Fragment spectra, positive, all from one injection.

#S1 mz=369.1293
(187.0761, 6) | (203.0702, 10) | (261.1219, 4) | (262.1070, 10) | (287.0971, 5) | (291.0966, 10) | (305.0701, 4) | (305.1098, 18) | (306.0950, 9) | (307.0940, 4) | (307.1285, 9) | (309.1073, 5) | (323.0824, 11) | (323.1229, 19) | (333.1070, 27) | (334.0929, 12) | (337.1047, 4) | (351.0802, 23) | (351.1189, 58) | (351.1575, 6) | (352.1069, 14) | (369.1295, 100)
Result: Precursor loses H2O to 351.1189, H2O + NH3 to 334.0929. RT = 71 s

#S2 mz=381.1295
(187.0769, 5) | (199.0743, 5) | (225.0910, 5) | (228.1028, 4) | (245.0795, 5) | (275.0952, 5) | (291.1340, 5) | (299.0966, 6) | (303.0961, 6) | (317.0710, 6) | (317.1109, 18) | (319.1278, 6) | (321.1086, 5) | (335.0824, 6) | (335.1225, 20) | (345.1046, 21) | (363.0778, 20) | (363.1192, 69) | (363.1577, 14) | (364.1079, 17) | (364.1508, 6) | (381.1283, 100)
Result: Formula candidates: C18H22FN2O4S+ 0.14. Precursor loses H2O to 363.1192. RT = 93 s

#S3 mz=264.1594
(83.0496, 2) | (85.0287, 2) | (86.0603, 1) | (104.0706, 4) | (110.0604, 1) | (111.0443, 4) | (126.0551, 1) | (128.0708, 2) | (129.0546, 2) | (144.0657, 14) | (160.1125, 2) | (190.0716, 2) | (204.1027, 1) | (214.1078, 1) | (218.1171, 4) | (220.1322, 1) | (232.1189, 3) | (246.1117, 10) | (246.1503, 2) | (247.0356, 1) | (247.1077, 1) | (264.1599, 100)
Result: Ion formula probably C15H22NO3+. RT = 70 s

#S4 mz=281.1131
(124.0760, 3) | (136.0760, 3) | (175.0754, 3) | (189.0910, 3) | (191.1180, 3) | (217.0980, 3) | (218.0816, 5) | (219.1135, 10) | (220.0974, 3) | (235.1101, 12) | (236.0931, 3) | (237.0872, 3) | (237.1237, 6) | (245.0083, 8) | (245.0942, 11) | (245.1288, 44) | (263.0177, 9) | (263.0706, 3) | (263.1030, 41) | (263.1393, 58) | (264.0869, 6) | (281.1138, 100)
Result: Ion formula probably C13H17N2O5+. This ion alone may not settle the call. RT = 105 s

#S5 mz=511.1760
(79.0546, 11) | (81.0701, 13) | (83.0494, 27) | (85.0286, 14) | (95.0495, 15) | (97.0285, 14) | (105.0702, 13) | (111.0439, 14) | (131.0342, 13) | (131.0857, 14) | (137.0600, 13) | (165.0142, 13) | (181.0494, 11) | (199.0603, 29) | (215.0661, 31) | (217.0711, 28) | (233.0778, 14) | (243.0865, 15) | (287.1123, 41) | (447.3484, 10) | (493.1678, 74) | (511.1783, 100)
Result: Formula candidates: C19H31N2O14+ 0.63. Small ions: 95.0495 C6H7O+, 85.0286 C4H5O2+, 83.0494 C5H7O+. RT = 101 s

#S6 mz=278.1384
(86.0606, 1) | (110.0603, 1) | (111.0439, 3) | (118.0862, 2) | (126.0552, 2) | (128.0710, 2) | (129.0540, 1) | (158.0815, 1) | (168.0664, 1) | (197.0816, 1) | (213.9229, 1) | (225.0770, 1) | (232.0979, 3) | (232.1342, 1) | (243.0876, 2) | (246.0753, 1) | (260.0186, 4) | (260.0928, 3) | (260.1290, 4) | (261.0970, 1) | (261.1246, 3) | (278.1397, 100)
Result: Ion formula probably C15H20NO4+. RT = 96 s

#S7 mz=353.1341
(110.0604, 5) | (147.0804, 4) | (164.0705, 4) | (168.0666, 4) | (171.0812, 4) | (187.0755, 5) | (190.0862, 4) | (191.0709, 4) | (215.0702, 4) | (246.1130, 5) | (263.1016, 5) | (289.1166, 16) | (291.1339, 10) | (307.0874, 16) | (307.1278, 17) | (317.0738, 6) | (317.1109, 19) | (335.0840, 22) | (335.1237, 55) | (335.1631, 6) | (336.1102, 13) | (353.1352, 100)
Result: Ion formula probably C16H21N2O7+. RT = 103 s

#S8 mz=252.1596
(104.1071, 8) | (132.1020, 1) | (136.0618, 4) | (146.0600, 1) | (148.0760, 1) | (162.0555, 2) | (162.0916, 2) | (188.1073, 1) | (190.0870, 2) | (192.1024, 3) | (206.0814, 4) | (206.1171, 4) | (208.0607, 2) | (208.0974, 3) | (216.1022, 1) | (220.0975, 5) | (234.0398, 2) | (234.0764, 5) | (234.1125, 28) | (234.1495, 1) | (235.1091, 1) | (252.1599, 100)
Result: Ion formula probably C14H22NO3+. RT = 84 s

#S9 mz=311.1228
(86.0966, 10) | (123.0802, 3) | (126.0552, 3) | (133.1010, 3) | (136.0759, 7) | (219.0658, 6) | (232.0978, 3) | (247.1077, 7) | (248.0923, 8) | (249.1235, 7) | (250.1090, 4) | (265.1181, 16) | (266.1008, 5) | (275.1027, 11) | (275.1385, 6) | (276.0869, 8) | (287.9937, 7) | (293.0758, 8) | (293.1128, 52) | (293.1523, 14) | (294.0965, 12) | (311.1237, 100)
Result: Ion C14H19N2O6+, likely [M+H]+ of C14H18N2O6; structure open. RT = 103 s

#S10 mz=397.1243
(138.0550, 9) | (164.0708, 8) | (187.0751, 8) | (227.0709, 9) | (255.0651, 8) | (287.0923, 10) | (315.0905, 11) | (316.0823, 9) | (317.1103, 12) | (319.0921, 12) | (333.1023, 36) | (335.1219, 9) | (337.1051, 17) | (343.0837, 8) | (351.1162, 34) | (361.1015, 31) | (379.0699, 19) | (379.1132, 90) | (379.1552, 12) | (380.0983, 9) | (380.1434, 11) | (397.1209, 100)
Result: Precursor loses H2O to 379.1132. Small ions: 138.0550 C7H8NO2+. RT = 83 s

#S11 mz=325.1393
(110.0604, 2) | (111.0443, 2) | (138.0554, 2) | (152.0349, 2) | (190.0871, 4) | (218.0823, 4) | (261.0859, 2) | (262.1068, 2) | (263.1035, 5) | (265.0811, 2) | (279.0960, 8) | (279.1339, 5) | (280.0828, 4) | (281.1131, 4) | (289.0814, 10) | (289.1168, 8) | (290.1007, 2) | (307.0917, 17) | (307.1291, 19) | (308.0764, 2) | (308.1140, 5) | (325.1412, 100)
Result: Ion C15H21N2O6+, likely [M+H]+ of C15H20N2O6; structure open. RT = 73 s

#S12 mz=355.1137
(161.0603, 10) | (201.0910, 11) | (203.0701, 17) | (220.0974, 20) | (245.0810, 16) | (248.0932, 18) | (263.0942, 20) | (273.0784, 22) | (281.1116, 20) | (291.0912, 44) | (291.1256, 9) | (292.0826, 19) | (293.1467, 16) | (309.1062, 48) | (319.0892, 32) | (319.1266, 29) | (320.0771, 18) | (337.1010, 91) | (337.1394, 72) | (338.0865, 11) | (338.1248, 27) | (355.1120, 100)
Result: Precursor loses NH3 to 338.0865, H2O + NH3 to 320.0771. RT = 96 s

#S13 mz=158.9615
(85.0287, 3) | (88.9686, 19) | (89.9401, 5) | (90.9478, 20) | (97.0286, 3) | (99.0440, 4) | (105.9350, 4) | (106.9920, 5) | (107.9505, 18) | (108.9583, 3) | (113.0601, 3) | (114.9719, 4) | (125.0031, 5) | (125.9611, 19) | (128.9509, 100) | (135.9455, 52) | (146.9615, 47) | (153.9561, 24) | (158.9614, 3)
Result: Reads as inorganic or metal-containing ion. RT = 79 s

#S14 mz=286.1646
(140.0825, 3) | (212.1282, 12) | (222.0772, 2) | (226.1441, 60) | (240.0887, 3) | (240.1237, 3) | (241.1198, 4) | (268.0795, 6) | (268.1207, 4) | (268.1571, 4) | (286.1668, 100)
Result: Ion formula probably C14H24NO5+. This ion alone may not settle the call. RT = 85 s

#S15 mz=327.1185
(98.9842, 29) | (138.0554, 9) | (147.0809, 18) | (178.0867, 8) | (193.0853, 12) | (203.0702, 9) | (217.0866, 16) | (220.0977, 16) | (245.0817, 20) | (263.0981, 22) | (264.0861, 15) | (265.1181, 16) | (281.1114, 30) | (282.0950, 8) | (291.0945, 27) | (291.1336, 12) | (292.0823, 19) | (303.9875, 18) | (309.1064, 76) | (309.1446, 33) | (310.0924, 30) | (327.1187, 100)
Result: Ion formula C14H19N2O7+; adduct and structure open. This ion alone may not settle the call. RT = 97 s

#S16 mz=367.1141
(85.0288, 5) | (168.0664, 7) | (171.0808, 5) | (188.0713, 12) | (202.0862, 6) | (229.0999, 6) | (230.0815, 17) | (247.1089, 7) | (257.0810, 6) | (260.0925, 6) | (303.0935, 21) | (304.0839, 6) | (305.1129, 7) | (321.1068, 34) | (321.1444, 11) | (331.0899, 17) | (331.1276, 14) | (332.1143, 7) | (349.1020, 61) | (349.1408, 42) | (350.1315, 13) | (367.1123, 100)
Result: Ion formula probably C16H19N2O8+. A better scan would help confirm this. RT = 86 s

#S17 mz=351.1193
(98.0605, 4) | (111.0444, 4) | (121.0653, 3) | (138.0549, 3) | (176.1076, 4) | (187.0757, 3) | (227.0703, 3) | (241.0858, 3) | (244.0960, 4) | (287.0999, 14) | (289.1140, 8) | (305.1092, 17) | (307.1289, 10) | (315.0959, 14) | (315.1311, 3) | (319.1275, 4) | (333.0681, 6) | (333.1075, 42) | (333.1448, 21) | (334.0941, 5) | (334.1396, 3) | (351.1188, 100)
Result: Ion formula probably C16H19N2O7+. A better scan would help confirm this. RT = 91 s

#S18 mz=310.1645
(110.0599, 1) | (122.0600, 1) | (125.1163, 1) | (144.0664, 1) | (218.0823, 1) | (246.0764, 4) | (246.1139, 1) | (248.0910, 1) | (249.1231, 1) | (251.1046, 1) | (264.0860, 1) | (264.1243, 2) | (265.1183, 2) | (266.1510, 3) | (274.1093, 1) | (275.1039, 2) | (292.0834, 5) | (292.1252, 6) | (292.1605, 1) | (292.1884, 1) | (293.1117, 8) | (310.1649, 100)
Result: Ion formula probably C16H24NO5+. RT = 80 s

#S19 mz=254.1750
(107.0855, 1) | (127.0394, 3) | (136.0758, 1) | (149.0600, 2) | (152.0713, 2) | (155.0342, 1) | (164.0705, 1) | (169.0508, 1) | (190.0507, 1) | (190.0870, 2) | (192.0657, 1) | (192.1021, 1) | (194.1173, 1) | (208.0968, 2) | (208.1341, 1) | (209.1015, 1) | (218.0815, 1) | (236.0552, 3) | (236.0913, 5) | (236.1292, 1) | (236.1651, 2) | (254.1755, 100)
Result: Ion formula probably C14H24NO3+. The call may need more than this one scan. RT = 98 s

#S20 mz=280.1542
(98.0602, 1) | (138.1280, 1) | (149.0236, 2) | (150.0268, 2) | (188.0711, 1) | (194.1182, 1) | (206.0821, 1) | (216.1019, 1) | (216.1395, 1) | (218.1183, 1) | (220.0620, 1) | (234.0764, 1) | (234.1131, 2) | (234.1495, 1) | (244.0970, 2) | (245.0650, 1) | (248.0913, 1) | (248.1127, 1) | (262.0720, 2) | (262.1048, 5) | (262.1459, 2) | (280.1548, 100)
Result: Ion formula probably C15H22NO4+. RT = 82 s

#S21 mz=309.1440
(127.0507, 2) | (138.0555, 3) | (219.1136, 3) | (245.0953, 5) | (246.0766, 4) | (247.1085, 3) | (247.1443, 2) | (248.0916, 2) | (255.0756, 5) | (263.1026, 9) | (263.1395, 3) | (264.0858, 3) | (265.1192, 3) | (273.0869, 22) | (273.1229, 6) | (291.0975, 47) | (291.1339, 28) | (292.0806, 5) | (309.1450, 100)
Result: Precursor loses H2O to 291.1339, 2 H2O to 273.1229, C2H6O to 263.1026. Small ions: 138.0555 C7H8NO2+. RT = 99 s

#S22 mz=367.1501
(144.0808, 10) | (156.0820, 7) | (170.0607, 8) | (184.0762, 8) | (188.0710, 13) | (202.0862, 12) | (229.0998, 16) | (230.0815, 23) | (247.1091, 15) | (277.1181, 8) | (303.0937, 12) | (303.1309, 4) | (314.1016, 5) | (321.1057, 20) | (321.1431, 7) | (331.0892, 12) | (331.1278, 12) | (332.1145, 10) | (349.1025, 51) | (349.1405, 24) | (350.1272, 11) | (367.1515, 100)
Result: Ion formula C17H23N2O7+; adduct and structure open. RT = 95 s

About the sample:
Source given for the study: environmental samples
MS platform: Q-Exactive
Preparation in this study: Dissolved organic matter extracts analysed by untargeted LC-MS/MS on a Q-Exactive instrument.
Sample metadata: material: seawater dissolved organic matter extract; method: Q-Exactive LC-MS/MS
Title: DOM Scripps Pier - 02162016
MassIVE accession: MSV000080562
